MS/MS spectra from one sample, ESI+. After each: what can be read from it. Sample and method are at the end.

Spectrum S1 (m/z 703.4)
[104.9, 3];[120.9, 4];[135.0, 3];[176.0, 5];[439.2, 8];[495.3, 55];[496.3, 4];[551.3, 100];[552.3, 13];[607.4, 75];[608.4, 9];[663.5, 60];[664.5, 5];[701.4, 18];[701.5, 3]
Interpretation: Ion formula probably C42H65NaO5P+. This scan alone may not settle the call. Confidence 0.85. RT 8.5 min.

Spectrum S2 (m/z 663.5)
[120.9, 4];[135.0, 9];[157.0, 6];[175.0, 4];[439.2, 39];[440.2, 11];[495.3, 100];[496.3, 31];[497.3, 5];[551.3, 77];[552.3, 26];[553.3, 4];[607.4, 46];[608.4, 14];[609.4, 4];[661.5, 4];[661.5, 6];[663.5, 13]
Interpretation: Ion formula probably C42H64O4P+. Another ion of the same compound would help confirm this. RT 8.5 min.

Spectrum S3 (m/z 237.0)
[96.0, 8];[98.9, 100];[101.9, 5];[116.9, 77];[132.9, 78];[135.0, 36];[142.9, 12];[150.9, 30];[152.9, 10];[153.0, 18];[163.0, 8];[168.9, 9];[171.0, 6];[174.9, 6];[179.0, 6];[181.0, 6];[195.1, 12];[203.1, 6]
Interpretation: Reads as inorganic or metal-containing ion. This scan alone may not settle the call. Confidence 0.71. RT 0.3 min.

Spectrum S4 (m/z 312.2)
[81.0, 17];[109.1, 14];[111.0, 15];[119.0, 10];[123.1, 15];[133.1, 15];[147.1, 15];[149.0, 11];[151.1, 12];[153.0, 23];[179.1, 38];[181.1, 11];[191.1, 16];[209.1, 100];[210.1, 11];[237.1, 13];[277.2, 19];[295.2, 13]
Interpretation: Ion formula probably C14H34NO6+. The call may need more than this one scan. RT 4.3 min.

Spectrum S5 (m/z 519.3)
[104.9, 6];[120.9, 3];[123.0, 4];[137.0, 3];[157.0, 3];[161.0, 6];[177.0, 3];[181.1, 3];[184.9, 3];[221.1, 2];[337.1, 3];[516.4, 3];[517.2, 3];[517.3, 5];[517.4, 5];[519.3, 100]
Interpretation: Ion formula probably C26H40NaO9+. This scan alone may not settle the call. RT 8.9 min.

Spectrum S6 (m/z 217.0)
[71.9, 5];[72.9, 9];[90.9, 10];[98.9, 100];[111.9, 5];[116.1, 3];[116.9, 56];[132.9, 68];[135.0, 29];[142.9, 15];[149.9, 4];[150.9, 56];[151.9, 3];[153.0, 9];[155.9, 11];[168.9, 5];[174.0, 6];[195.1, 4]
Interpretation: Reads as inorganic or metal-containing ion. This scan alone may not settle the call. Confidence 0.75. RT 0.5 min.

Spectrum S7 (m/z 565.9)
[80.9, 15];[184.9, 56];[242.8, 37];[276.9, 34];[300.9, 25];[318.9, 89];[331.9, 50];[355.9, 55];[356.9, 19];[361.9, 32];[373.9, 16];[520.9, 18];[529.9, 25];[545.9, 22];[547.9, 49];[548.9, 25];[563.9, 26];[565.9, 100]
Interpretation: Reads as inorganic or metal-containing ion. This scan alone may not settle the call. Confidence 0.76. RT 9.3 min.

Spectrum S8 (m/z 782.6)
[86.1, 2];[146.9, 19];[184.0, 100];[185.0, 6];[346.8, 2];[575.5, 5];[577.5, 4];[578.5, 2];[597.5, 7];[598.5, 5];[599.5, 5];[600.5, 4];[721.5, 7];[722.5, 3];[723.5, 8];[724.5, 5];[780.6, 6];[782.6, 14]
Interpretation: Ion formula probably C44H81NO8P+. Another ion of the same compound would help confirm this. Confidence 0.72. RT 6.3 min.

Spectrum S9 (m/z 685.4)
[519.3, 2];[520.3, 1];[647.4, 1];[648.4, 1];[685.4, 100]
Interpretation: Ion formula probably C42H63NaO4P+. Another ion of the same compound would help confirm this. RT 7.8 min.

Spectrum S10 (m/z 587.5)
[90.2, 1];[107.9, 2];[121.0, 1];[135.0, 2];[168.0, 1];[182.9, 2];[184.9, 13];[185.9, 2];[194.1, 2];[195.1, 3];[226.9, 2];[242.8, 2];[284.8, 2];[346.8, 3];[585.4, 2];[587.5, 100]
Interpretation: Reads as inorganic or metal-containing ion. This scan alone may not settle the call. Confidence 0.78. RT 6.8 min.

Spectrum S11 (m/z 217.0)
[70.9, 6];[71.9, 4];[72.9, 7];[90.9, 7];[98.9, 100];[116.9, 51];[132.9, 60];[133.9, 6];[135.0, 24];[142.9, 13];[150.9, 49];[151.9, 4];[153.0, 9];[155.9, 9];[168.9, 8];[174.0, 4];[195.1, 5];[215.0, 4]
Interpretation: Reads as inorganic or metal-containing ion. This scan alone may not settle the call. Confidence 0.70. RT 1.6 min.

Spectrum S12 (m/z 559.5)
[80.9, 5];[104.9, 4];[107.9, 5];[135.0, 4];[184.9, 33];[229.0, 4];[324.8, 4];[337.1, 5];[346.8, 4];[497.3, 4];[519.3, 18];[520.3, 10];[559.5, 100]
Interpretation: Reads as inorganic or metal-containing ion. This scan alone may not settle the call. Confidence 0.64. RT 9.2 min.

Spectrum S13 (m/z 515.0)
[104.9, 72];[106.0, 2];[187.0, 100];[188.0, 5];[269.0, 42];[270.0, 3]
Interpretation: Reads as inorganic or metal-containing ion. This scan alone may not settle the call. Confidence 0.72. RT 9.4 min.

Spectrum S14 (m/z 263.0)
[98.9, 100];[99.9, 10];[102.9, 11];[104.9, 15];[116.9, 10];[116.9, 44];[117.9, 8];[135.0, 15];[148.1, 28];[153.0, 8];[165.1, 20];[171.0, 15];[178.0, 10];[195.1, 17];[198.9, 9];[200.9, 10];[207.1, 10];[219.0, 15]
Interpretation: Reads as inorganic or metal-containing ion. This scan alone may not settle the call. Confidence 0.77. RT 9.6 min.

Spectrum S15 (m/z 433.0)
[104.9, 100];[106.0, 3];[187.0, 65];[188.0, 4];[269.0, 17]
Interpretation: Reads as inorganic or metal-containing ion. This scan alone may not settle the call. Confidence 0.66. RT 9.4 min.

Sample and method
MS platform: impact HD
Sample: run type: blank
Project: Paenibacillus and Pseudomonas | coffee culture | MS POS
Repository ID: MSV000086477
